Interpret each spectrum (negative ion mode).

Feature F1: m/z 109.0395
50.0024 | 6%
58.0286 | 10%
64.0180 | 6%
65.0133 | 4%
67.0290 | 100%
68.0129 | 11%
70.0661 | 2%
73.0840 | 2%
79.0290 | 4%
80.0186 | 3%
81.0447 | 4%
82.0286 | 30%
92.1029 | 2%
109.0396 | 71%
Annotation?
Neutral losses: HCN to 82.0286, C2H2O to 67.0290. It comes off at 11.4 min. Collision energy 35.

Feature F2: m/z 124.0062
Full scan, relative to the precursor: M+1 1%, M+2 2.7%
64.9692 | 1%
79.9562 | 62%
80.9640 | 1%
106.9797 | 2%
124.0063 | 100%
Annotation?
Reads as inorganic or metal-containing ion. It comes off at 11.5 min. Collision energy 35.

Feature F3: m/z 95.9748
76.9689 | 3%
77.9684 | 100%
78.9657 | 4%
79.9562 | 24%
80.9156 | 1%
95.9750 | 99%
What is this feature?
Reads as inorganic or metal-containing ion. The spectrum may be mixed. It comes off at 11.4 min. Collision energy 35.

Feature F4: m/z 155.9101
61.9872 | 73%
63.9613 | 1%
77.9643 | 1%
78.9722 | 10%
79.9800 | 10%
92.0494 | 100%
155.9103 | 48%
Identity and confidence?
Reads as inorganic or metal-containing ion. The spectrum may be mixed. It comes off at 11.2 min. Collision energy 35.

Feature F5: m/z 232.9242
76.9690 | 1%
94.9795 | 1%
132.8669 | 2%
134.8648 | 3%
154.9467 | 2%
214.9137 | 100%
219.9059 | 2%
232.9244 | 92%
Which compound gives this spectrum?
Reads as inorganic or metal-containing ion. It comes off at 11.4 min. Collision energy 35.

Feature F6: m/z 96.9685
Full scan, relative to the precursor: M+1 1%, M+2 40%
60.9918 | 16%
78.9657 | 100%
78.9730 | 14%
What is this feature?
Reads as inorganic or metal-containing ion. It comes off at 11.3 min. Collision energy 35.

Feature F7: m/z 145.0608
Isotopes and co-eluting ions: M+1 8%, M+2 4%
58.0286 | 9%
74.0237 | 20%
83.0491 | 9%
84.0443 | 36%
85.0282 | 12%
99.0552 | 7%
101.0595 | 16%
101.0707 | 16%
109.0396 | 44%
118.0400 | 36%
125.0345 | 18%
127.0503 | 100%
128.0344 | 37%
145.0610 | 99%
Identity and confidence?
Neutral losses: NH3 to 128.0344, H2O to 127.0503, 2 H2O to 109.0396, CO2 to 101.0707. It comes off at 11.9 min. Collision energy 35.

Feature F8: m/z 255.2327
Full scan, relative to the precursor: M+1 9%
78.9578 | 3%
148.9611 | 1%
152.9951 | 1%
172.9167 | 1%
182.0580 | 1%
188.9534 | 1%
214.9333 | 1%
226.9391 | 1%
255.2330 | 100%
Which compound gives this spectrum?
Likely formula C16H32O2 ([M-H]-, ion C16H31O2-). It comes off at 11.3 min. Collision energy 35.

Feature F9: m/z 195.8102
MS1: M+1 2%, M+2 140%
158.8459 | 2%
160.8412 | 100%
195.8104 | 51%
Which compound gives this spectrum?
Reads as inorganic or metal-containing ion. It comes off at 11.2 min. Collision energy 35.

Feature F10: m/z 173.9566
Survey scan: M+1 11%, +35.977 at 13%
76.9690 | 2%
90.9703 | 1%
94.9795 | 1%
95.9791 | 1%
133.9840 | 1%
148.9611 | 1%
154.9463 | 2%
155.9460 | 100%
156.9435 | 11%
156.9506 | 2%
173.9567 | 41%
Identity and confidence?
Reads as inorganic or metal-containing ion. It comes off at 11.6 min. Collision energy 35.

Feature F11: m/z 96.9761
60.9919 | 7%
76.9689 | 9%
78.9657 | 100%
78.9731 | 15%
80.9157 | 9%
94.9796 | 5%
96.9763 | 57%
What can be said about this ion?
Reads as inorganic or metal-containing ion. The spectrum may be mixed. It comes off at 11.4 min. Collision energy 35.

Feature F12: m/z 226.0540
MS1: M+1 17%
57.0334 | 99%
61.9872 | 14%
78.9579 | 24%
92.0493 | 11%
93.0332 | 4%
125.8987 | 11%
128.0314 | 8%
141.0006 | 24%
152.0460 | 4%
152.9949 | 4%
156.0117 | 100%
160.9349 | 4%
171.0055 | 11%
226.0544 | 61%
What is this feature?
Composition C10H12NO3S-; not identified further. This scan alone may not settle the call. It comes off at 11.5 min. Collision energy 35.

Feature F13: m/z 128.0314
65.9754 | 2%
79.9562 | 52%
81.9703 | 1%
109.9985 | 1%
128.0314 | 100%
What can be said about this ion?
Reads as inorganic or metal-containing ion. It comes off at 11.5 min. Collision energy 35.

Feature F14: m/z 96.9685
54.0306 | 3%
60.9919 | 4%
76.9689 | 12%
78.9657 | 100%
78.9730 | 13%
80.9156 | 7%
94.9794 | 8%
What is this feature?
Reads as inorganic or metal-containing ion. It comes off at 11.9 min. Collision energy 35.

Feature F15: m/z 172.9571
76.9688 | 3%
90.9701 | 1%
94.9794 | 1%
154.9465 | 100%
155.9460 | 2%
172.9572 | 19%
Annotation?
Reads as inorganic or metal-containing ion. This scan alone may not settle the call. It comes off at 11.5 min. Collision energy 35.

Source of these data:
Mass spectrometer: Q Exactive
Study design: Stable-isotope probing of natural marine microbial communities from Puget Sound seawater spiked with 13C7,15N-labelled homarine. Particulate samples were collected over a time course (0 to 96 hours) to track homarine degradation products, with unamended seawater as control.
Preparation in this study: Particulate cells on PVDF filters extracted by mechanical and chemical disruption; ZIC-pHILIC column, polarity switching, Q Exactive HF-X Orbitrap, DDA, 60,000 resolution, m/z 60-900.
Sample metadata: setting: Puget Sound seawater, 8 m depth, summer; method: HILIC negative mode DDA; latitude and longitude as deposited: 48.15 N, 123.01 W; time: 24 hours; material: marine particulate matter on filter; treatment: 13C7,15N-labelled homarine; dose: 90 nM
Data set: Homarine catabolism: Isotope-tracing metabolomics experiments for cruise RC104
Repository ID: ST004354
